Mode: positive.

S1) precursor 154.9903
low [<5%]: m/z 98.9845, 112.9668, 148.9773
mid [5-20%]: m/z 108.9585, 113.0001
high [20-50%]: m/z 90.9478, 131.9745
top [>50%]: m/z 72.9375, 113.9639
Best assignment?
Reads as inorganic or metal-containing ion. Estimated probability 0.80. Retention 6.8 min.

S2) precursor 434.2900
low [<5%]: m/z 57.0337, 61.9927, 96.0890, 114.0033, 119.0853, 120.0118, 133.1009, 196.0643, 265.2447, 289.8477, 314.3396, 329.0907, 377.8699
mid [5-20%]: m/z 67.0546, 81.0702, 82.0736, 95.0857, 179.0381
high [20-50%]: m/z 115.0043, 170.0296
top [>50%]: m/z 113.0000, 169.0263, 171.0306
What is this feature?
Small ions: 95.0857 C7H11+, 81.0702 C6H9+, 67.0546 C5H7+. Formula: undetermined. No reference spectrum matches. Retention 6.8 min.

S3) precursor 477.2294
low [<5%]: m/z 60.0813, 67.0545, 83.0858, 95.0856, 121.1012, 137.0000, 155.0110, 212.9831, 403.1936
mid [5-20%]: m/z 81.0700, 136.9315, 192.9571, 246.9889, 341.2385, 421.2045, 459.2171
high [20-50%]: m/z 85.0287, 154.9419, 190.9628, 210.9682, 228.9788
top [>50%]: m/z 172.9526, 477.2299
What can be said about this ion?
Small ions: 85.0287 C4H5O2+, 81.0700 C6H9+. Formula: undetermined. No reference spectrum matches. Retention 6.8 min.

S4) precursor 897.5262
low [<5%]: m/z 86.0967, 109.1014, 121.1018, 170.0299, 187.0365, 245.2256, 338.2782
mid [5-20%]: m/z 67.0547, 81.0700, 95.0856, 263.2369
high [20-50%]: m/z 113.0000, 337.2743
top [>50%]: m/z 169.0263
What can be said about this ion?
Best ion formula, uncertain: C44H83O14P2+. Another ion of the same compound would help confirm this. Estimated probability 0.73. Retention 6.8 min.
Assigned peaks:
67.0547 C5H7+
81.0700 C6H9+
95.0856 C7H11+
113.0000 CH6O4P+
169.0263 C4H10O5P+
263.2369 C18H31O+
337.2743 C21H37O3+

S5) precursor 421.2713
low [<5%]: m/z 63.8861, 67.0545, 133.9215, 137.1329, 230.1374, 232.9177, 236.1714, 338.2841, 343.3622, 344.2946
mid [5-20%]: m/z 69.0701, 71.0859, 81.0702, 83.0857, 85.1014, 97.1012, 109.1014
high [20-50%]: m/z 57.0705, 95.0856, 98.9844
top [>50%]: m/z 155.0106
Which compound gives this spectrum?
Best ion formula, uncertain: C21H42O6P+. Class: Glycerophospholipids. Estimated probability 0.74. Retention 6.8 min.
Candidates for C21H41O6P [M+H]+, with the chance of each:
41% CPA(18:0/0:0), CCCCCCCCCCCCCCCCCC(=O)OCC1COP(=O)(O)O1
59% not listed
Assigned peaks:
57.0705 C4H9+
69.0701 C5H9+
71.0859 C5H11+
81.0702 C6H9+
83.0857 C6H11+
85.1014 C6H13+
95.0856 C7H11+
97.1012 C7H13+
98.9844 H4O4P+
109.1014 C8H13+
155.0106 C3H8O5P+

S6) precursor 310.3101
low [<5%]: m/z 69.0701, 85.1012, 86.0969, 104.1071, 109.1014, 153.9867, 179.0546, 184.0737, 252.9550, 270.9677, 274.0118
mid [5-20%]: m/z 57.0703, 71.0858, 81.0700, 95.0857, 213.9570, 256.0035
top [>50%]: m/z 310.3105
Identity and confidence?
Best ion formula, uncertain: C20H40NO+. This scan alone may not settle the call. Estimated probability 0.77. Retention 6.8 min.
Assigned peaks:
57.0703 C4H9+
69.0701 C5H9+
71.0858 C5H11+
81.0700 C6H9+
85.1012 C6H13+
86.0969 C5H12N+
95.0857 C7H11+
104.1071 C5H14NO+
109.1014 C8H13+
310.3105 C20H40NO+ precursor

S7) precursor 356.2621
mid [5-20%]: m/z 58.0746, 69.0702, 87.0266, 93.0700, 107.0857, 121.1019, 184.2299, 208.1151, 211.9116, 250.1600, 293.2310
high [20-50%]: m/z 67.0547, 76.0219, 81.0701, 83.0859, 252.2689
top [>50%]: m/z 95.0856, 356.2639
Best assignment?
Best ion formula, uncertain: C20H38NO2S+. Estimated probability 0.67. Retention 6.8 min.
Candidates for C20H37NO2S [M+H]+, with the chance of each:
20% CCCCCCCCC=CCCCCCCC1NC(C(=O)O)CS1 (in silico)
80% not listed
Assigned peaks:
67.0547 C5H7+
69.0702 C5H9+
76.0219 C2H6NS+
81.0701 C6H9+
83.0859 C6H11+
87.0266 C4H7S+
93.0700 C7H9+
95.0856 C7H11+
107.0857 C8H11+
121.1019 C9H13+
252.2689 C17H34N+
293.2310 C19H33S+ (CH5NO2 lost)
356.2639 C20H38NO2S+ precursor

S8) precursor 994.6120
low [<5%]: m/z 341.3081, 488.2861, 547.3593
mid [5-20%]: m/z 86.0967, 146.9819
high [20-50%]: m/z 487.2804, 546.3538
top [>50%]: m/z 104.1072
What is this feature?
Small ions: 104.1072 C5H14NO+, 86.0967 C5H12N+. Formula: undetermined. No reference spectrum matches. Retention 6.9 min.

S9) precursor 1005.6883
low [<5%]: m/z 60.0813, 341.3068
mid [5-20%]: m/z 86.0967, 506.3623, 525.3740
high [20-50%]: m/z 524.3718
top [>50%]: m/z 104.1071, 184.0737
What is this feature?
Small ions: 104.1071 C5H14NO+, 86.0967 C5H12N+. Formula: undetermined. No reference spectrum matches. Retention 6.9 min.

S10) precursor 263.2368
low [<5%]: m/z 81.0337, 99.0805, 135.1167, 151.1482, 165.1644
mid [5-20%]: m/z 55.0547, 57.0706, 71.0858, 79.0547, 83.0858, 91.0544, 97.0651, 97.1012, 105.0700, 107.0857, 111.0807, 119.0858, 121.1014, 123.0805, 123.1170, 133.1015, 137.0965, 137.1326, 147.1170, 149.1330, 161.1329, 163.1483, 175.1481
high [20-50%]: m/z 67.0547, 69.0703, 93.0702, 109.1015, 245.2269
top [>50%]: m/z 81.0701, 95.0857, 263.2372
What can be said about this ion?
Composition C18H31O+; not identified further. Class: Fatty Acyls. Estimated probability 1.00. Retention 6.9 min.
Assigned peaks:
55.0547 C4H7+
57.0706 C4H9+
67.0547 C5H7+
69.0703 C5H9+
71.0858 C5H11+
79.0547 C6H7+
81.0337 C5H5O+
81.0701 C6H9+
83.0858 C6H11+
91.0544 C7H7+
93.0702 C7H9+
95.0857 C7H11+
97.0651 C6H9O+
97.1012 C7H13+
99.0805 C6H11O+
105.0700 C8H9+
107.0857 C8H11+
109.1015 C8H13+
111.0807 C7H11O+
119.0858 C9H11+
121.1014 C9H13+
123.0805 C8H11O+
123.1170 C9H15+
133.1015 C10H13+
135.1167 C10H15+
137.0965 C9H13O+
137.1326 C10H17+
147.1170 C11H15+
149.1330 C11H17+
151.1482 C11H19+
161.1329 C12H17+
163.1483 C12H19+
165.1644 C12H21+ (C6H10O lost)
175.1481 C13H19+ (C5H12O lost)
245.2269 C18H29+ (H2O lost)
263.2372 C18H31O+ precursor

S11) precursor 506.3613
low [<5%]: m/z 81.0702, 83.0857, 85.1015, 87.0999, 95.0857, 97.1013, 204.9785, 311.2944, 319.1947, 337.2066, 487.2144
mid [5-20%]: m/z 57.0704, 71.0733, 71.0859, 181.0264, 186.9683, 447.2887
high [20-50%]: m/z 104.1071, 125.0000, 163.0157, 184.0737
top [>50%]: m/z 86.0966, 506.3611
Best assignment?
Likely the lipid LPC 18:0 (C26H54NO7P, [M+H-H2O]+). Estimated probability 0.86. Retention 6.9 min.
Assigned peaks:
57.0704 C4H9+
71.0859 C5H11+
86.0966 C5H12N+
95.0857 C7H11+
104.1071 C5H14NO+
125.0000 C2H6O4P+
163.0157 C5H8O4P+
181.0264 C5H10O5P+
184.0737 C5H15NO4P+
447.2887 C23H44O6P+ (C3H9N lost)
506.3611 C26H53NO6P+ precursor

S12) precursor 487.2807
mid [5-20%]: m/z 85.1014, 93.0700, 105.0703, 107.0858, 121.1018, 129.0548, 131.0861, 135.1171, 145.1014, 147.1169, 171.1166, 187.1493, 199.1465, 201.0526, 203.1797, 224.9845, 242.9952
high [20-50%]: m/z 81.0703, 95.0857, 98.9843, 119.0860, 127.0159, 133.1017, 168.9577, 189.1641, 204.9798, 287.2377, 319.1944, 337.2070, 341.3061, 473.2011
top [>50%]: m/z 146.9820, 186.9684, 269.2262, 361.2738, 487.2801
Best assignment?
Likely formula C23H45O7P ([M+Na]+, ion C23H45NaO7P+). This scan alone may not settle the call. Estimated probability 0.73. Retention 6.9 min.
Candidates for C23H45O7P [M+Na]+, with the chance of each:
9% CCCCCCCCCCCCCCCCCC(=O)OCC(O)COP1(=O)OCCO1 (in silico)
6% C=COP(=O)(O)OCC(CO)OC(=O)CCCCCCCCCCCCCCCCC
85% not listed
Assigned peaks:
81.0703 C6H9+
85.1014 C6H13+
93.0700 C7H9+
95.0857 C7H11+
105.0703 C8H9+
107.0858 C8H11+
119.0860 C9H11+
121.1018 C9H13+
129.0548 C6H9O3+
131.0861 C10H11+
133.1017 C10H13+
135.1171 C10H15+
145.1014 C11H13+
146.9820 C2H5NaO4P+
147.1169 C11H15+
171.1166 C13H15+
187.1493 C14H19+
189.1641 C14H21+
203.1797 C15H23+
269.2262 C20H29+
287.2377 C20H31O+
341.3061 C21H41O3+
487.2801 C23H45NaO7P+ precursor

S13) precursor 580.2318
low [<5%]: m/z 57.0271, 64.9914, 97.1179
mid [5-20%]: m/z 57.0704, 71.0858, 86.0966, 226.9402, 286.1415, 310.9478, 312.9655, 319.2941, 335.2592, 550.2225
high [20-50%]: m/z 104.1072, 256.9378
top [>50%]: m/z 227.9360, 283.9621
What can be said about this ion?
Small ions: 104.1072 C5H14NO+, 86.0966 C5H12N+, 71.0858 C5H11+, 57.0704 C4H9+. Formula: undetermined. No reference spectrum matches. Retention 6.9 min.

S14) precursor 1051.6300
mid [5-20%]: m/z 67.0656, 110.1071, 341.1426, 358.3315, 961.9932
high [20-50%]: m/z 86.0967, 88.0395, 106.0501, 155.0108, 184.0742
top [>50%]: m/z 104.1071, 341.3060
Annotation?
Small ions: 106.0501 C3H8NO3+, 104.1071 C5H14NO+, 88.0395 C3H6NO2+, 86.0967 C5H12N+. Formula: undetermined. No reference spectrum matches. Retention 6.9 min.

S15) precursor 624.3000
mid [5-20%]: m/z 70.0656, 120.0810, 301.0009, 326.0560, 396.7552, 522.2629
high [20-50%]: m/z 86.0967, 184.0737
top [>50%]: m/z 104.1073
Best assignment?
Small ions: 120.0810 C8H10N+, 104.1073 C5H14NO+, 86.0967 C5H12N+, 70.0656 C4H8N+. Formula: undetermined. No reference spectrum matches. Retention 6.9 min.

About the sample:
Organism: Mus musculus
MS platform: Q Exactive
Study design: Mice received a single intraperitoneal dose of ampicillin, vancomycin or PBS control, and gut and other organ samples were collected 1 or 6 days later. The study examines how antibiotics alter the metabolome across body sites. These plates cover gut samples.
This injection: material: jejunum; method: reverse phase C18, positive ESI, Q Exactive; extract: methanol-water (1:1)
Study: ABX 3D Mouse Plates 1-16
Repository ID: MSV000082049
